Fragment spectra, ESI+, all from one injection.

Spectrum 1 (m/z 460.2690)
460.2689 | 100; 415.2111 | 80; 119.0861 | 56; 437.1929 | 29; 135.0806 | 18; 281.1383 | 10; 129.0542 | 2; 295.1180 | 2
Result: Ion formula probably C26H38NO6+. Elutes at 0.7 min.
Annotated peaks: 460.2689 C26H38NO6+ (precursor); 415.2111 C24H31O6+ (C2H7N lost); 281.1383 C15H21O5+; 135.0806 C9H11O+; 119.0861 C9H11+

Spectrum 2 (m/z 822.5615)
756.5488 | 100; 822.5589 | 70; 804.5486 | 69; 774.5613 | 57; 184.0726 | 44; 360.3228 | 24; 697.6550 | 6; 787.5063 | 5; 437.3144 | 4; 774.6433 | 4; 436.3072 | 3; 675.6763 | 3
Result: Likely the lipid PC 38:6;O (C46H80NO9P, [M+H]+). Elutes at 4.5 min.
Annotated peaks: 822.5589 C46H81NO9P+ (precursor); 804.5486 C46H79NO8P+ (H2O lost); 756.5488 C42H79NO8P+ (C4H2O lost); 437.3144 C26H46O3P+; 184.0726 C5H15NO4P+

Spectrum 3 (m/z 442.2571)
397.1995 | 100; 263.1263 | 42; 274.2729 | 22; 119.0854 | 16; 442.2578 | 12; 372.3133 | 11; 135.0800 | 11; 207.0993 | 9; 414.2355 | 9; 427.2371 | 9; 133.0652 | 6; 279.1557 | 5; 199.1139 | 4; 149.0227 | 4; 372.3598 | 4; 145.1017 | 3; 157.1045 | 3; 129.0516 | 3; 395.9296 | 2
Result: Precursor loses C2H7N to 397.1995. Low-mass fragments fit 119.0854 C9H11+. Elutes at 1.1 min.

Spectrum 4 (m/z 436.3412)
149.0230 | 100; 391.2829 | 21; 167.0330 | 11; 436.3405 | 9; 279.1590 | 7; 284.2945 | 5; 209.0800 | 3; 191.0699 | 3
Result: Likely formula C26H42O4 ([M+NH4]+, ion C26H46NO4+). Likely class: Benzene and substituted derivatives. A better scan would help confirm this. Elutes at 3.5 min.
Annotated peaks: 436.3405 C26H46NO4+ (precursor); 391.2829 C24H39O4+ (C2H7N lost); 284.2945 C18H38NO+; 279.1590 C16H23O4+; 167.0330 C8H7O4+; 149.0230 C8H5O3+

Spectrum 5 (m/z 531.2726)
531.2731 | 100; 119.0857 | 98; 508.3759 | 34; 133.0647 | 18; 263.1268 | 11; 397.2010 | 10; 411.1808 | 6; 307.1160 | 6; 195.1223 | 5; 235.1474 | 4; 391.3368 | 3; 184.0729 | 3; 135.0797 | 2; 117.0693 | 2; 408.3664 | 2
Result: Ion formula probably C33H39O6+. Another ion of the same compound would help confirm this. Elutes at 2.8 min.
Annotated peaks: 531.2731 C33H39O6+ (precursor); 411.1808 C24H27O6+; 397.2010 C24H29O5+; 307.1160 C16H19O6+; 263.1268 C15H19O4+; 195.1223 C8H19O5+; 133.0647 C9H9O+; 119.0857 C9H11+

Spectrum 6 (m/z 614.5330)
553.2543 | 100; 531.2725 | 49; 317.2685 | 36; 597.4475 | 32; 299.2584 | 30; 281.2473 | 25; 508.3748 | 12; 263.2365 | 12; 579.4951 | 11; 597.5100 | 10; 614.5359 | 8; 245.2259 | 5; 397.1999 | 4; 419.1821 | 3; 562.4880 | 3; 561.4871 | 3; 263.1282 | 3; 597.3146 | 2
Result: Precursor loses NH3 to 597.5100, H2O + NH3 to 579.4951. Elutes at 2.8 min.

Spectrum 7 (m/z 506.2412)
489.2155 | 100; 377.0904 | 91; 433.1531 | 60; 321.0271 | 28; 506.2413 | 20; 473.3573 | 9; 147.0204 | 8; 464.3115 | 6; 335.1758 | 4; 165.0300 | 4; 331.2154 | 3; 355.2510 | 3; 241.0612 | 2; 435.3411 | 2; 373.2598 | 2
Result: Ion formula probably C23H42NO7P2+. Elutes at 2.3 min.
Annotated peaks: 506.2413 C23H42NO7P2+ (precursor); 489.2155 C23H39O7P2+ (NH3 lost); 433.1531 C19H31O7P2+ (C4H11N lost); 377.0904 C15H23O7P2+; 321.0271 C11H15O7P2+; 147.0204 C5H8O3P+

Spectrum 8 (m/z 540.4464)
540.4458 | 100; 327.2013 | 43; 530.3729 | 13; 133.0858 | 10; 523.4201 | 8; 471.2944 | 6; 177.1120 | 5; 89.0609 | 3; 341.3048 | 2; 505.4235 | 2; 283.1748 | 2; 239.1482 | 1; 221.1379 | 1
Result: Likely formula C28H58O8 ([M+NH4]+, ion C28H62NO8+). Elutes at 2.4 min.
Annotated peaks: 540.4458 C28H62NO8+ (precursor); 523.4201 C28H59O8+ (NH3 lost); 327.2013 C14H31O8+
Possible structures for C28H58O8 [M+NH4]+ (probability): CCCCCCCCCCCCCCOCCOCCOCCOCCOCCOCCOCCO, p=26%; CCCCCCCCCCCCC(C)OCCOCCOCCOCCOCCOCCOCCO (in silico), p=6%; something else, p=68%

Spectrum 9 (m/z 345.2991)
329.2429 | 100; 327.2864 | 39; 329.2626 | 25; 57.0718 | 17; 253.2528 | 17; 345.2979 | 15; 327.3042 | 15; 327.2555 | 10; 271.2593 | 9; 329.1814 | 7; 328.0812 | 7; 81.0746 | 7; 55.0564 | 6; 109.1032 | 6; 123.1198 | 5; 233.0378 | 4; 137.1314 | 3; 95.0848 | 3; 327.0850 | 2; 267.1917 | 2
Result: The ion is C20H41O4+. A better scan would help confirm this. Much of the strong signal is not assigned to this ion. Elutes at 3.2 min.

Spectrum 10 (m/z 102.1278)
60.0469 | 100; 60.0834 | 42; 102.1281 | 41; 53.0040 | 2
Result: Ion formula probably C6H16N+. Much of the strong signal is not assigned to this ion. Elutes at 3.1 min.

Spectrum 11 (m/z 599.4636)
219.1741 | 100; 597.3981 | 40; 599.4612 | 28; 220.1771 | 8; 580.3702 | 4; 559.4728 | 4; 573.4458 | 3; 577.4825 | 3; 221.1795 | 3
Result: Ion formula probably C36H64NaO5+. Another ion of the same compound would help confirm this. Elutes at 3.2 min.
Annotated peaks: 599.4612 C36H64NaO5+ (precursor); 219.1741 C15H23O+

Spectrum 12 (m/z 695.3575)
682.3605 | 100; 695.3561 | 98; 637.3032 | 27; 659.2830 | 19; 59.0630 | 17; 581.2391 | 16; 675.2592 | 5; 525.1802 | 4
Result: Ion formula probably C35H57N2O8P2+. Another ion of the same compound would help confirm this. Elutes at 2.7 min.

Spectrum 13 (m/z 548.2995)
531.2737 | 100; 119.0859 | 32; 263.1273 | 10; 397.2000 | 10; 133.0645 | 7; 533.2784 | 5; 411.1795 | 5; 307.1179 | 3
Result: Likely formula C33H38O6 ([M+NH4]+, ion C33H42NO6+). Elutes at 2.8 min.
Annotated peaks: 531.2737 C33H39O6+ (NH3 lost); 411.1795 C24H27O6+; 397.2000 C24H29O5+; 263.1273 C15H19O4+; 133.0645 C9H9O+; 119.0859 C9H11+

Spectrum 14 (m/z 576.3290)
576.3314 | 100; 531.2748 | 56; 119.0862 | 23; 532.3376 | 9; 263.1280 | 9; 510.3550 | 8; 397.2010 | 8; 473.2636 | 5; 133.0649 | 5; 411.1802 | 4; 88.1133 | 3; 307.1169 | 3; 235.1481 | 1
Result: Precursor loses C2H7N to 531.2748. Low-mass fragments fit 119.0862 C9H11+, 88.1133 C5H14N+. Elutes at 2.1 min.

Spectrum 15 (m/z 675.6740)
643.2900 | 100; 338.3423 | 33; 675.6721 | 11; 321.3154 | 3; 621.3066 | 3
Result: Ion formula probably C44H87N2O2+. A better scan would help confirm this. Much of the strong signal is not assigned to this ion. Elutes at 4.7 min.

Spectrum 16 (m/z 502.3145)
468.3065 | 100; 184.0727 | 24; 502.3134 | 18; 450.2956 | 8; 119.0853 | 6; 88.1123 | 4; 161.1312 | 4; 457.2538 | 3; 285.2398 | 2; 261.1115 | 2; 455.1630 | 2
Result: Low-mass fragments fit 119.0853 C9H11+. Tentative formulas, best first: C29H44NO6+, score 0.57. Elutes at 1.1 min.

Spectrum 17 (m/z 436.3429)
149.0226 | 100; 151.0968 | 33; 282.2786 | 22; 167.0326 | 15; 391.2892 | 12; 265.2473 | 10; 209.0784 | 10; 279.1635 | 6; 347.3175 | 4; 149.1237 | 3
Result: Ion formula probably C26H46NO4+. Likely class: Benzene and substituted derivatives. A better scan would help confirm this. Elutes at 2.9 min.
Annotated peaks: 282.2786 C18H36NO+; 167.0326 C8H7O4+; 151.0968 C6H15O4+; 149.0226 C8H5O3+

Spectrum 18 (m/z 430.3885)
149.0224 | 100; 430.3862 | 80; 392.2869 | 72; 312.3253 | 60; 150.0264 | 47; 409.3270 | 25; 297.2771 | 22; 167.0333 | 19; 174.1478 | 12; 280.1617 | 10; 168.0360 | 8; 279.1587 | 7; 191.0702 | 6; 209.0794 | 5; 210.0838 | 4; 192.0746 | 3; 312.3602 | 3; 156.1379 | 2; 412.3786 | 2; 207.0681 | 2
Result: Likely formula C25H51NO4 ([M+H]+, ion C25H52NO4+). Elutes at 4.1 min.

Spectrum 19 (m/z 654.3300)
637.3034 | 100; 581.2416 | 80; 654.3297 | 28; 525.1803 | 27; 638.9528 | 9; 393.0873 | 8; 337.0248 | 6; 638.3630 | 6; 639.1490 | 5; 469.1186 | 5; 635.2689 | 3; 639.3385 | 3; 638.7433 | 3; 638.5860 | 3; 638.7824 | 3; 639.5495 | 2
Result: [M+NH4]+ of C33H50O8P2; best candidate, uncertain: CC(C)(C)c1ccc(OP2(=O)OCC3(CO2)COP(=O)(Oc2ccc(C(C)(C)C)cc2C(C)(C)C)OC3)c(C(C)(C)C)c1. Elutes at 2.6 min.
Annotated peaks: 654.3297 C33H54NO8P2+ (precursor); 637.3034 C33H51O8P2+ (NH3 lost); 581.2416 C29H43O8P2+ (C4H11N lost); 525.1803 C25H35O8P2+; 469.1186 C21H27O8P2+; 393.0873 C15H23O8P2+
Possible structures for C33H50O8P2 [M+NH4]+ (probability): CC(C)(C)c1ccc(OP2(=O)OCC3(CO2)COP(=O)(Oc2ccc(C(C)(C)C)cc2C(C)(C)C)OC3)c(C(C)(C)C)c1, p=63%; something else, p=37%

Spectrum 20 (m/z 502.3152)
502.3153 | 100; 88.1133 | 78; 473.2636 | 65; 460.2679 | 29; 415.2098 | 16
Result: Precursor loses C3H6 to 460.2679. Low-mass fragments fit 88.1133 C5H14N+. Elutes at 0.6 min.

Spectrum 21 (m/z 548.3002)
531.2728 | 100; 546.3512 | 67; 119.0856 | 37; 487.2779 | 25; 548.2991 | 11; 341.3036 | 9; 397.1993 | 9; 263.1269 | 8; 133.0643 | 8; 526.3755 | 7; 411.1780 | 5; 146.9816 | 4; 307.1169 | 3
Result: Likely formula C33H38O6 ([M+NH4]+, ion C33H42NO6+). A better scan would help confirm this. Elutes at 2.3 min.
Annotated peaks: 548.2991 C33H42NO6+ (precursor); 531.2728 C33H39O6+ (NH3 lost); 411.1780 C24H27O6+; 397.1993 C24H29O5+; 263.1269 C15H19O4+; 133.0643 C9H9O+; 119.0856 C9H11+

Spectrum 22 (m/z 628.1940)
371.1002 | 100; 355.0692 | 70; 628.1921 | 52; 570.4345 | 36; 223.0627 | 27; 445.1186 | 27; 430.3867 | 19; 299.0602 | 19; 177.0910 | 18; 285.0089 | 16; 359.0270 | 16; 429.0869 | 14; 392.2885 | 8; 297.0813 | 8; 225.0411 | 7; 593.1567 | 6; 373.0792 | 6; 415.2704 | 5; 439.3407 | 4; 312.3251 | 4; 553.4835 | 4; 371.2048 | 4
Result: Reads as siloxane background ion. Elutes at 4.1 min.

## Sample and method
Run type: pooled QC
Data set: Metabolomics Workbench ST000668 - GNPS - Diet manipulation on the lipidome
